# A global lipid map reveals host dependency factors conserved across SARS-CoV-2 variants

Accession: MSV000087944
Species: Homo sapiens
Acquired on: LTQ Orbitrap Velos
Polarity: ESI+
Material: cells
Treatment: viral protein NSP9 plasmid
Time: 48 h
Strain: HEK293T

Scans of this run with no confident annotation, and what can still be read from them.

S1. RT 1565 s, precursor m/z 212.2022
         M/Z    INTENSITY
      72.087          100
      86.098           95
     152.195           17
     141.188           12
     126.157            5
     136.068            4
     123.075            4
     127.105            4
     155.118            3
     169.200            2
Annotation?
Tentative composition C13H26NO+. This scan alone may not settle the call. Some main peaks are unassigned, so the spectrum may be mixed.

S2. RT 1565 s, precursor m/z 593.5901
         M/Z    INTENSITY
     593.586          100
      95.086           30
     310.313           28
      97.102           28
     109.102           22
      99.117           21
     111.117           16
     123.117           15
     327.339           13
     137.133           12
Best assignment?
Small ions: 137.133 C10H17+, 123.117 C9H15+, 111.117 C8H15+, 109.102 C8H13+, 99.117 C7H15+, 97.102 C7H13+, 95.086 C7H11+. Formula: undetermined. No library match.

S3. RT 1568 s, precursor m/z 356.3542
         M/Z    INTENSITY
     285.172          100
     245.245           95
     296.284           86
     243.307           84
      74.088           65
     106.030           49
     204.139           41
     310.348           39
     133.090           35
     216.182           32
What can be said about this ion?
Tentative composition C22H46NO2+. Some main peaks are unassigned, so the spectrum may be mixed.

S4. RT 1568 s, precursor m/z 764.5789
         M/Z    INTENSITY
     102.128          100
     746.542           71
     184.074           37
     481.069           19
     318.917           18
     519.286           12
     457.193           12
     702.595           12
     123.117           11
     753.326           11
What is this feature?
Small ions: 123.117 C9H15+, 102.128 C6H16N+. Formula: undetermined. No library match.

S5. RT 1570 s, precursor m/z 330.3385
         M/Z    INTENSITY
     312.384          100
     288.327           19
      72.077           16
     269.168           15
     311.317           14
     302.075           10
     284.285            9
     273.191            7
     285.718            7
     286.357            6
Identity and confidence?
Tentative composition C20H44NO2+. Some main peaks are unassigned, so the spectrum may be mixed.

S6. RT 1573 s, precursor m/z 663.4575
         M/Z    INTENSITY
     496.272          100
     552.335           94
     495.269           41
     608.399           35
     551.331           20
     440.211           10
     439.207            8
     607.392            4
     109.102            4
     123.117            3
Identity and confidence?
[M+H]+ of C42H63O4P, probably Tris(2,4-di-tert-butylphenyl)phosphate, CC(C)(C)c1ccc(OP(=O)(Oc2ccc(C(C)(C)C)cc2C(C)(C)C)Oc2ccc(C(C)(C)C)cc2C(C)(C)C)c(C(C)(C)C)c1.

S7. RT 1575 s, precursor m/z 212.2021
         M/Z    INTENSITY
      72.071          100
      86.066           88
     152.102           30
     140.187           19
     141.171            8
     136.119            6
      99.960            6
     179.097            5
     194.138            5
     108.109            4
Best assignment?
Tentative composition C13H26NO+. This scan alone may not settle the call. Some main peaks are unassigned, so the spectrum may be mixed.

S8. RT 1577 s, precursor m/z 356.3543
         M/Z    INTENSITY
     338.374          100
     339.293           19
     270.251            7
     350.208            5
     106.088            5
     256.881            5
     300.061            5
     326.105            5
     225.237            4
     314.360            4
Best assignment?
Ion formula C22H46NO2+; adduct and structure open. Some main peaks are unassigned, so the spectrum may be mixed.

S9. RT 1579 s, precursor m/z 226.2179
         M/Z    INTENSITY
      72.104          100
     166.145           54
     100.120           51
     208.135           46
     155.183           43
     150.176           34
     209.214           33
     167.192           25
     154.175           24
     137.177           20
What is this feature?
Tentative composition C14H28NO+. This scan alone may not settle the call. Some main peaks are unassigned, so the spectrum may be mixed.

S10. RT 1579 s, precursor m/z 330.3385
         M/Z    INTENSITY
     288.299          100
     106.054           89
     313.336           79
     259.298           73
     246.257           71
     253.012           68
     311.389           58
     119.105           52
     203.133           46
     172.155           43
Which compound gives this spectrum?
Tentative composition C20H44NO2+. Some main peaks are unassigned, so the spectrum may be mixed.

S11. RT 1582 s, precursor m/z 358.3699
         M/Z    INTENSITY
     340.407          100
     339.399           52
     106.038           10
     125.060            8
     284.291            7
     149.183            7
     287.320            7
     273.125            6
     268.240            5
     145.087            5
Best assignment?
Tentative composition C22H48NO2+. Some main peaks are unassigned, so the spectrum may be mixed.

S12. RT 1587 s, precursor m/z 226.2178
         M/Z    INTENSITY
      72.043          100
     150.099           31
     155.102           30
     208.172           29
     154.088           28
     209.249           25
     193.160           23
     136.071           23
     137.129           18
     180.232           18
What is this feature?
Tentative composition C14H28NO+. This scan alone may not settle the call. Some main peaks are unassigned, so the spectrum may be mixed.

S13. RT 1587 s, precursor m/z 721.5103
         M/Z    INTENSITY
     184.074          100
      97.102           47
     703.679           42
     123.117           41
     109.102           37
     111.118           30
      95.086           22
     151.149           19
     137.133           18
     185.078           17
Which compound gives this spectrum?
Small ions: 151.149 C11H19+, 137.133 C10H17+, 123.117 C9H15+, 111.118 C8H15+, 109.102 C8H13+, 97.102 C7H13+, 95.086 C7H11+. Formula: undetermined. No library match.

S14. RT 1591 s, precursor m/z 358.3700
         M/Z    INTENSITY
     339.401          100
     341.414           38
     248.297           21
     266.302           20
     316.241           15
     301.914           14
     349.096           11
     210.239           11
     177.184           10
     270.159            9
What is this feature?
Tentative composition C22H48NO2+.

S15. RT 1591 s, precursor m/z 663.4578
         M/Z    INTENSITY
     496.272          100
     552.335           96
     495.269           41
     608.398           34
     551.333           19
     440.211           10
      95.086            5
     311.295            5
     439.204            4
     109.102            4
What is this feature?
[M+H]+ of C42H63O4P, probably Tris(2,4-di-tert-butylphenyl)phosphate, CC(C)(C)c1ccc(OP(=O)(Oc2ccc(C(C)(C)C)cc2C(C)(C)C)Oc2ccc(C(C)(C)C)cc2C(C)(C)C)c(C(C)(C)C)c1.

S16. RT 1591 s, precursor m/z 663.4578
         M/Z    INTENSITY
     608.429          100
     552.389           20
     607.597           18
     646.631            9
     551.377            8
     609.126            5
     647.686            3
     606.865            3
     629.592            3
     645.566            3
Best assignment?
Ion formula C42H64O4P+; adduct and structure open. This scan alone may not settle the call. Some main peaks are unassigned, so the spectrum may be mixed.

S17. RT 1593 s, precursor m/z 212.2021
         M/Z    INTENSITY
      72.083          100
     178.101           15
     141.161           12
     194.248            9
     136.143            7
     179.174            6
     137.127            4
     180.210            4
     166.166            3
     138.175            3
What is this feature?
Tentative composition C13H26NO+. Some main peaks are unassigned, so the spectrum may be mixed.

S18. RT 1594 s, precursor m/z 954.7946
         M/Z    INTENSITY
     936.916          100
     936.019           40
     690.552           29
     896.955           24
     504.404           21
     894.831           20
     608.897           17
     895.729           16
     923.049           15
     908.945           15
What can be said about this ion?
Tentative composition C56H109NO8P+. Another ion of the same compound would help confirm this.

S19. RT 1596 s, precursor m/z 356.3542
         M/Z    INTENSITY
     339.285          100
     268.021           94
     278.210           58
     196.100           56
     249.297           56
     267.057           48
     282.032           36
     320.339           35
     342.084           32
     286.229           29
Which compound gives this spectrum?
Ion formula C22H46NO2+; adduct and structure open. Some main peaks are unassigned, so the spectrum may be mixed.

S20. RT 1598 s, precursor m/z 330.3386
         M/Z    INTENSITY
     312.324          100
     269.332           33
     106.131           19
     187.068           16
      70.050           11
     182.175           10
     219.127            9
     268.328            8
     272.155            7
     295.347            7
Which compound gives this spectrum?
Tentative composition C20H44NO2+.

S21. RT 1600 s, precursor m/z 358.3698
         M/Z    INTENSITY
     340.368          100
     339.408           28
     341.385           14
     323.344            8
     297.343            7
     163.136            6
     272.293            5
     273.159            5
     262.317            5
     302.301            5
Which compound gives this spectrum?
Tentative composition C22H48NO2+. Some main peaks are unassigned, so the spectrum may be mixed.

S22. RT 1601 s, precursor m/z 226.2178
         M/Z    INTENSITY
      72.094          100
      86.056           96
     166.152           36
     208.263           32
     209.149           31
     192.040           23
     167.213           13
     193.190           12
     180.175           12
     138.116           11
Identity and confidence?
Tentative composition C14H28NO+. Some main peaks are unassigned, so the spectrum may be mixed.

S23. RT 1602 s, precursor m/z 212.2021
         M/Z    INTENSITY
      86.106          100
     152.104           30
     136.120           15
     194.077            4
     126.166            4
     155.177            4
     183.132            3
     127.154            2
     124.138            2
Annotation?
Tentative composition C13H26NO+. This scan alone may not settle the call. Some main peaks are unassigned, so the spectrum may be mixed.

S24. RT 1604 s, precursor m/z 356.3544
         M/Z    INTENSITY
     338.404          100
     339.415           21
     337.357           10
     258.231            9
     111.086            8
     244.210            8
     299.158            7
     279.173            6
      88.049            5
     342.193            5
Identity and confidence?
Tentative composition C22H46NO2+. Some main peaks are unassigned, so the spectrum may be mixed.

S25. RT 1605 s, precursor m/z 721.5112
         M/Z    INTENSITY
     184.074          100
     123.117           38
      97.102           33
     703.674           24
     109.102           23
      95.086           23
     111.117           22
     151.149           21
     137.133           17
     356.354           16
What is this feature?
Small ions: 151.149 C11H19+, 137.133 C10H17+, 123.117 C9H15+, 111.117 C8H15+, 109.102 C8H13+, 97.102 C7H13+, 95.086 C7H11+. Formula: undetermined. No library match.

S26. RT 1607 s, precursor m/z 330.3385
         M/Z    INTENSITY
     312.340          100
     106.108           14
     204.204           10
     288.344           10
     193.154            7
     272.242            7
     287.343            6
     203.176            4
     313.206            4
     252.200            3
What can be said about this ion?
Tentative composition C20H44NO2+. Some main peaks are unassigned, so the spectrum may be mixed.

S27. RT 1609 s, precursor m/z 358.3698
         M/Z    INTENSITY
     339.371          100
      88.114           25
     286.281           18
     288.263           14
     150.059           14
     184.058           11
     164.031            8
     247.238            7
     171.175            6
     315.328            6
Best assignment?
Tentative composition C22H48NO2+.

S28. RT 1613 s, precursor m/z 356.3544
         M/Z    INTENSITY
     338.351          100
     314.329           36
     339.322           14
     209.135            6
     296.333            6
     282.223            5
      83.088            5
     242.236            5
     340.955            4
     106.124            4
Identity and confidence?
Ion formula C22H46NO2+; adduct and structure open. Some main peaks are unassigned, so the spectrum may be mixed.

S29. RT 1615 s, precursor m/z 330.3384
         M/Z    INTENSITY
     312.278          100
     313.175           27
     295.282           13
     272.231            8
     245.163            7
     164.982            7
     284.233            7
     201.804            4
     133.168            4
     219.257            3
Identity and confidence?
Tentative composition C20H44NO2+. Some main peaks are unassigned, so the spectrum may be mixed.

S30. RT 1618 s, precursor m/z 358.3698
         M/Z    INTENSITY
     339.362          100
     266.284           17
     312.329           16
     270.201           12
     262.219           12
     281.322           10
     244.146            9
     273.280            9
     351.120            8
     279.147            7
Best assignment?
Tentative composition C22H48NO2+.
